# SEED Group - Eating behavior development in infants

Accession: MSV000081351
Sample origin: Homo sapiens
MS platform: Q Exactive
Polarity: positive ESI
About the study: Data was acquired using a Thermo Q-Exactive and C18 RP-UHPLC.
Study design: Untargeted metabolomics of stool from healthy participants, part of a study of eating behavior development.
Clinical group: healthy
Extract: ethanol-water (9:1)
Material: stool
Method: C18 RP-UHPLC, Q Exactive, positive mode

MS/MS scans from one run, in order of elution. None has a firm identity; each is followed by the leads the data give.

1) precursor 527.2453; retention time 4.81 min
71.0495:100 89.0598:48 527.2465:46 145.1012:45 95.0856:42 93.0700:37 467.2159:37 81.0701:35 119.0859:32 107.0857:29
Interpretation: Low-mass fragments fit 145.1012 C11H13+, 119.0859 C9H11+, 107.0857 C8H11+, 95.0856 C7H11+, 93.0700 C7H9+, 89.0598 C4H9O2+, 81.0701 C6H9+, 71.0495 C4H7O+. Commonly read as 89.0598 (polyethylene glycol unit), though other structures fit.

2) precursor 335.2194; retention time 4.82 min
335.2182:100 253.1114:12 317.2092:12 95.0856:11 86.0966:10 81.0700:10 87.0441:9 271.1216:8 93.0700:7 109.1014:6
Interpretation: Neutral losses: H2O to 317.2092. Low-mass fragments fit 109.1014 C8H13+, 95.0856 C7H11+, 93.0700 C7H9+, 87.0441 C4H7O2+, 86.0966 C5H12N+, 81.0700 C6H9+. Commonly read as 86.0966 (leucine or isoleucine immonium), though other structures fit.

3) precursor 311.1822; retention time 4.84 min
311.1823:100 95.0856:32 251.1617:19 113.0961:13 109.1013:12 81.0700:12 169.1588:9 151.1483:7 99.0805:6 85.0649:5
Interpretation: Ion C15H28NaO5+, likely [M+Na]+ of C15H28O5; structure open. This scan alone may not settle the call. (p = 0.78).
Assigned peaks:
- 81.0700: C6H9+
- 85.0649: C5H9O+
- 95.0856: C7H11+
- 99.0805: C6H11O+
- 109.1013: C8H13+
- 113.0961: C7H13O+ loss of C8H15NaO4
- 151.1483: C11H19+ loss of C4H9NaO5
- 169.1588: C11H21O+ loss of C4H7NaO4
- 251.1617: C13H24NaO3+ loss of C2H4O2
- 311.1823: precursor

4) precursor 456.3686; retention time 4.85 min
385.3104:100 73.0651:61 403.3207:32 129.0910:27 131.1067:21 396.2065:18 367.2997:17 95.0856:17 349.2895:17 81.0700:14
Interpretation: Tentatively CC(CCC(O)CCO)C1CCC2C3C(O)CC4CC(O)CCC4(C)C3CC(O)C12C or a related isomer (C26H46O5, [M+NH4]+). Class: Steroids and steroid derivatives. (p = 0.56).
Chance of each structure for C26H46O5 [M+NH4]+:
- CC(O)C(O)CCC(C)C1CCC2C3C(O)CC4CC(O)CCC4(C)C3CC(O)C12C: 0.12
- CC(CCC(O)C(O)CO)C1CCC2C3C(O)CC4CC(O)CCC4(C)C3CCC12C (in silico): 0.05
- CC(CCC(O)CCO)C1CCC2C3C(O)CC4CC(O)CCC4(C)C3CC(O)C12C: 0.04
- other: 0.79
Assigned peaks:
- 73.0651: C4H9O+
- 81.0700: C6H9+
- 95.0856: C7H11+
- 129.0910: C7H13O2+
- 131.1067: C7H15O2+
- 367.2997: C26H39O+ loss of H11NO4
- 385.3104: C26H41O2+ loss of H9NO3
- 403.3207: C26H43O3+ loss of 2 H2O + NH3

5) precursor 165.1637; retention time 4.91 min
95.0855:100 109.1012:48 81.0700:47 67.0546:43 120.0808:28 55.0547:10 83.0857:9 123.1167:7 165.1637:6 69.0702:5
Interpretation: Neutral losses: C4H8 to 109.1012. Candidate ion formulas, none certain: C12H21+ (score 0.86, explains 74%). Under C12H21+: assigned ions: 123.1167 C9H15+, 109.1012 C8H13+, 95.0855 C7H11+, 83.0857 C6H11+, 81.0700 C6H9+, 69.0702 C5H9+, 67.0546 C5H7+, 55.0547 C4H7+.

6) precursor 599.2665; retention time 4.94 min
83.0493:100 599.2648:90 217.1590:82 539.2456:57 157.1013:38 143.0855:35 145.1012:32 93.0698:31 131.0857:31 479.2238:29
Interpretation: Neutral losses: C2H4O2 to 539.2456. Low-mass fragments fit 157.1013 C12H13+, 145.1012 C11H13+, 143.0855 C11H11+, 131.0857 C10H11+, 93.0698 C7H9+, 83.0493 C5H7O+. Candidate ion formulas, none certain: C27H44NaO13+ (score 0.33, explains 100%).

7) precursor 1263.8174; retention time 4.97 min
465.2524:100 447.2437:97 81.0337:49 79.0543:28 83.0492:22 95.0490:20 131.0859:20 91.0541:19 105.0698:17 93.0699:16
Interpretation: Low-mass fragments fit 131.0859 C10H11+, 105.0698 C8H9+, 95.0490 C6H7O+, 93.0699 C7H9+, 91.0541 C7H7+, 83.0492 C5H7O+, 81.0337 C5H5O+, 79.0543 C6H7+. Commonly read as 91.0541 (benzyl or tropylium), though other structures fit.

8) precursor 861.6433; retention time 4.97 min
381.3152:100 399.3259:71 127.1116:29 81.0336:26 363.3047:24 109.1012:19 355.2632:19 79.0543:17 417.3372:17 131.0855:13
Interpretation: Low-mass fragments fit 131.0855 C10H11+, 127.1116 C8H15O+, 109.1012 C8H13+, 81.0336 C5H5O+, 79.0543 C6H7+.

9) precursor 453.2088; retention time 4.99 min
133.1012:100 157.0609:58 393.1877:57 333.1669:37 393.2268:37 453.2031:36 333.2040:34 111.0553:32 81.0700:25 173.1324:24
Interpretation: Ion C21H34NaO9+, likely [M+Na]+ of C21H34O9; structure open. (p = 0.89).
Assigned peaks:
- 81.0700: C6H9+
- 133.1012: C10H13+
- 173.1324: C13H17+
- 333.1669: C17H26NaO5+ loss of C4H8O4
- 333.2040: C18H30NaO4+ loss of C3H4O5
- 393.1877: C19H30NaO7+ loss of C2H4O2

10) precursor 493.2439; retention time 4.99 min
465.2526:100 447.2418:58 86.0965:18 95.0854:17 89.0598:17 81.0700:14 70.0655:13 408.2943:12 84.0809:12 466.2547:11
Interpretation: Low-mass fragments fit 95.0854 C7H11+, 89.0598 C4H9O2+, 86.0965 C5H12N+, 84.0809 C5H10N+, 81.0700 C6H9+, 70.0655 C4H8N+. Commonly read as 89.0598 (polyethylene glycol unit), 86.0965 (leucine or isoleucine immonium), though other structures fit.

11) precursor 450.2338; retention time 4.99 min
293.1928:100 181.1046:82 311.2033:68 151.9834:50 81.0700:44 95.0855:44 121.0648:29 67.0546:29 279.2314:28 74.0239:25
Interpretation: Low-mass fragments fit 121.0648 C8H9O+, 95.0855 C7H11+, 81.0700 C6H9+, 74.0239 C2H4NO2+, 67.0546 C5H7+. Candidate ion formulas, none certain: C21H40NO5S2+ (score 0.10, explains 96%).

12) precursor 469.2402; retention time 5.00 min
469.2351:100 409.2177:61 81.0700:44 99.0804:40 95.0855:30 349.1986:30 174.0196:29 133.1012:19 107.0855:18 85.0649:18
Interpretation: Low-mass fragments fit 133.1012 C10H13+, 107.0855 C8H11+, 99.0804 C6H11O+, 95.0855 C7H11+, 85.0649 C5H9O+, 81.0700 C6H9+.

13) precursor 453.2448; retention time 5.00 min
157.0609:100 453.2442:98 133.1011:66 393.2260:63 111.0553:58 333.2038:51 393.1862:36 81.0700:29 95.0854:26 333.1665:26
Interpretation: Low-mass fragments fit 157.0609 C6H9N2O3+, 133.1011 C10H13+, 111.0553 C5H7N2O+, 95.0854 C7H11+, 81.0700 C6H9+. Candidate ion formulas, none certain: C20H33N6O6+ (score 0.28, explains 94%).

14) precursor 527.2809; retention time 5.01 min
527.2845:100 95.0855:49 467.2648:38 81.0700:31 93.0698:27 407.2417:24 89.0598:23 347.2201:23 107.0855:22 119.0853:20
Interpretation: Low-mass fragments fit 119.0853 C9H11+, 107.0855 C8H11+, 95.0855 C7H11+, 93.0698 C7H9+, 89.0598 C4H9O2+, 81.0700 C6H9+. Commonly read as 89.0598 (polyethylene glycol unit), though other structures fit.

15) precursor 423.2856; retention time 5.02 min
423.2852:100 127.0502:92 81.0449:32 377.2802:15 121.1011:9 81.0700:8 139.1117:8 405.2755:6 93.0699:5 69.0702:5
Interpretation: Ion formula probably C26H40NaO3+. Another ion of the same compound would help confirm this. Some main peaks are unassigned, so the spectrum may be mixed.

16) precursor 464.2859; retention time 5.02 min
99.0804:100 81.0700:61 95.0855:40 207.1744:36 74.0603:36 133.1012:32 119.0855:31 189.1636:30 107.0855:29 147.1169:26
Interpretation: Ion formula probably C22H42NO9+. This scan alone may not settle the call. (p = 0.73).
Assigned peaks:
- 74.0603: C3H8NO+
- 81.0700: C6H9+
- 95.0855: C7H11+
- 99.0804: C6H11O+
- 107.0855: C8H11+
- 119.0855: C9H11+
- 133.1012: C10H13+
- 147.1169: C11H15+
- 189.1636: C14H21+
- 207.1744: C14H23O+

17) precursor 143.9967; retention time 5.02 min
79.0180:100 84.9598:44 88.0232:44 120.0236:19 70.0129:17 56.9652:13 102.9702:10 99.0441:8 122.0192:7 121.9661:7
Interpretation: Low-mass fragments fit 79.0180 C5H3O+.

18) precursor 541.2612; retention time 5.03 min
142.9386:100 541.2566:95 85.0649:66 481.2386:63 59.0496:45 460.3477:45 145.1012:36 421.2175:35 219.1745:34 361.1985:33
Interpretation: Neutral losses: C6H12O6 to 361.1985. Low-mass fragments fit 145.1012 C11H13+, 85.0649 C5H9O+, 59.0496 C3H7O+.

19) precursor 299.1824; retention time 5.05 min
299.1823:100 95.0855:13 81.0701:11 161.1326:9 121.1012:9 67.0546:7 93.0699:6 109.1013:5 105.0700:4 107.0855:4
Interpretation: Low-mass fragments fit 161.1326 C12H17+, 109.1013 C8H13+, 107.0855 C8H11+, 105.0700 C8H9+, 95.0855 C7H11+, 93.0699 C7H9+, 81.0701 C6H9+, 67.0546 C5H7+.

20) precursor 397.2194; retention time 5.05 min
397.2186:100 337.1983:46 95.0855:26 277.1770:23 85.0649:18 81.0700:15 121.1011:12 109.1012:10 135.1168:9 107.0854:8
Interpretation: Neutral losses: C2H4O2 to 337.1983. Low-mass fragments fit 135.1168 C10H15+, 109.1012 C8H13+, 107.0854 C8H11+, 95.0855 C7H11+, 85.0649 C5H9O+, 81.0700 C6H9+.

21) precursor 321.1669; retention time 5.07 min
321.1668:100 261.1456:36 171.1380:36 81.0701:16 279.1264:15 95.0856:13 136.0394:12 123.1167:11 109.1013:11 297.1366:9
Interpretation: Neutral losses: C2H4O2 to 261.1456. Low-mass fragments fit 171.1380 C10H19O2+, 123.1167 C9H15+, 109.1013 C8H13+, 95.0856 C7H11+, 81.0701 C6H9+.

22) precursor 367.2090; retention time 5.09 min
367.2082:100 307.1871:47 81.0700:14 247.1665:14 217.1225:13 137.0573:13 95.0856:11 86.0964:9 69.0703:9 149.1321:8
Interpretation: Neutral losses: C2H4O2 to 307.1871. Low-mass fragments fit 149.1321 C11H17+, 95.0856 C7H11+, 86.0964 C5H12N+, 81.0700 C6H9+, 69.0703 C5H9+. Commonly read as 86.0964 (leucine or isoleucine immonium), though other structures fit.

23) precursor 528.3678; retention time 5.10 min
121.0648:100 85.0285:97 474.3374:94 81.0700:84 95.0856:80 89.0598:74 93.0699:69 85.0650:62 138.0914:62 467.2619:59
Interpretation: Ion formula probably C32H50NO5+. (p = 0.79).
Assigned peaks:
- 81.0700: C6H9+
- 85.0285: C4H5O2+
- 85.0650: C5H9O+
- 93.0699: C7H9+
- 95.0856: C7H11+
- 121.0648: C8H9O+
- 138.0914: C8H12NO+
- 474.3374: C32H44NO2+ loss of 3 H2O

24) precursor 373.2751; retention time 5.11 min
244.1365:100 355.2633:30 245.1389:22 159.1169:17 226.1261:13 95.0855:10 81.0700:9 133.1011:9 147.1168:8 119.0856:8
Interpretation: Ion formula probably C24H37O3+. This scan alone may not settle the call. Some main peaks are unassigned, so the spectrum may be mixed.

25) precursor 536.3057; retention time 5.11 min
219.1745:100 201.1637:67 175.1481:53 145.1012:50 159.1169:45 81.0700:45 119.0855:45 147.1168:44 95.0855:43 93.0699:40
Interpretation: Ion C25H46NO11+, likely [M+NH4]+ of C25H42O11; structure open. (p = 0.81).
Assigned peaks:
- 81.0700: C6H9+
- 93.0699: C7H9+
- 95.0855: C7H11+
- 119.0855: C9H11+
- 145.1012: C11H13+
- 147.1168: C11H15+
- 159.1169: C12H15+
- 175.1481: C13H19+
- 201.1637: C15H21+
- 219.1745: C15H23O+

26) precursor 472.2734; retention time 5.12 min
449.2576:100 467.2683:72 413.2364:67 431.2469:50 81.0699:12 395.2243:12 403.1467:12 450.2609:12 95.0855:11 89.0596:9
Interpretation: Low-mass fragments fit 95.0855 C7H11+, 89.0596 C4H9O2+, 81.0699 C6H9+.

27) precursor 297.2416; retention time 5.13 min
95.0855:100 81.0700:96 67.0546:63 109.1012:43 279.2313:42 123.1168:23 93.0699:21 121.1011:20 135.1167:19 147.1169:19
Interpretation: A weak lead: FA 18:1;O2, C18H34O4, [M+H-H2O]+. (p = 0.55).
Assigned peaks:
- 67.0546: C5H7+
- 81.0700: C6H9+
- 93.0699: C7H9+
- 95.0855: C7H11+
- 109.1012: C8H13+ loss of C10H20O3
- 123.1168: C9H15+ loss of C9H18O3
- 135.1167: C10H15+ loss of C8H18O3
- 147.1169: C11H15+ loss of C7H18O3
- 279.2313: C18H31O2+ loss of H2O

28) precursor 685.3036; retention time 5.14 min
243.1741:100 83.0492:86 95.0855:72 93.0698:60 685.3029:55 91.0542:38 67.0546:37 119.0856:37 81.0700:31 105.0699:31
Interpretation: Low-mass fragments fit 119.0856 C9H11+, 105.0699 C8H9+, 95.0855 C7H11+, 93.0698 C7H9+, 91.0542 C7H7+, 83.0492 C5H7O+, 81.0700 C6H9+, 67.0546 C5H7+. Commonly read as 91.0542 (benzyl or tropylium), though other structures fit. Candidate ion formulas, none certain: C28H49N2O17+ (score 0.17, explains 100%); C26H54O18P+ (score 0.11, explains 100%); C31H50NaO15+ (score 0.09, explains 100%).

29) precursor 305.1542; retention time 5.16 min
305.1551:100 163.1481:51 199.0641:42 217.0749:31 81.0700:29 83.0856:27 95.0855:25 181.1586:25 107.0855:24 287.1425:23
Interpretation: Low-mass fragments fit 163.1481 C12H19+, 107.0855 C8H11+, 95.0855 C7H11+, 83.0856 C6H11+, 81.0700 C6H9+.

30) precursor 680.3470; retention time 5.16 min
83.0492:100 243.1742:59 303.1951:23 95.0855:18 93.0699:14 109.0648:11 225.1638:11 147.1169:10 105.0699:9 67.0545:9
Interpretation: Candidate ion formulas, none certain: C31H54NO15+ (score 0.56, explains 100%). The first would be C31H50O15 as [M+NH4]+. Under C31H54NO15+: main product ions: 303.1951 C19H27O3+, 243.1742 C17H23O+, 225.1638 C17H21+, 147.1169 C11H15+, 109.0648 C7H9O+, 105.0699 C8H9+, 95.0855 C7H11+, 93.0699 C7H9+, 83.0492 C5H7O+, 67.0545 C5H7+.

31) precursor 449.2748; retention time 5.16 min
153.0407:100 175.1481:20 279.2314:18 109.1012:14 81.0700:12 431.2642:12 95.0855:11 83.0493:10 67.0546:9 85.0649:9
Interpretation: Ion formula probably C23H37N4O5+. This spectrum alone may not be enough to confirm it. (p = 0.64).
Assigned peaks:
- 67.0546: C5H7+
- 81.0700: C6H9+
- 83.0493: C5H7O+
- 85.0649: C5H9O+
- 95.0855: C7H11+
- 109.1012: C8H13+
- 153.0407: C5H5N4O2+
- 175.1481: C13H19+
- 279.2314: C18H31O2+ loss of C5H6N4O3
- 431.2642: C23H35N4O4+ loss of H2O

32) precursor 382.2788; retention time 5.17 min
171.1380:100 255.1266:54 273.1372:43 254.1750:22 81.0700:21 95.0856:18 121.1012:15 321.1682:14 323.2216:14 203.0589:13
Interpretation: Low-mass fragments fit 171.1380 C10H19O2+, 95.0856 C7H11+, 81.0700 C6H9+.

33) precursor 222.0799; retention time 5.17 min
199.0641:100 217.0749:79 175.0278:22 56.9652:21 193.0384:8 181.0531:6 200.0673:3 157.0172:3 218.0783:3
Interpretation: Likely calcium adduct ion: CaC10H16NO2+. (p = 0.53)

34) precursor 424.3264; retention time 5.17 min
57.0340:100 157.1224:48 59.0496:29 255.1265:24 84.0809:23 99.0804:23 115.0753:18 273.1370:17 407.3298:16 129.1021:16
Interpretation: Ion formula probably C21H46NO7+. (p = 0.57).
Assigned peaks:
- 57.0340: C3H5O+
- 59.0496: C3H7O+
- 99.0804: C6H11O+
- 115.0753: C6H11O2+
- 157.1224: C9H17O2+
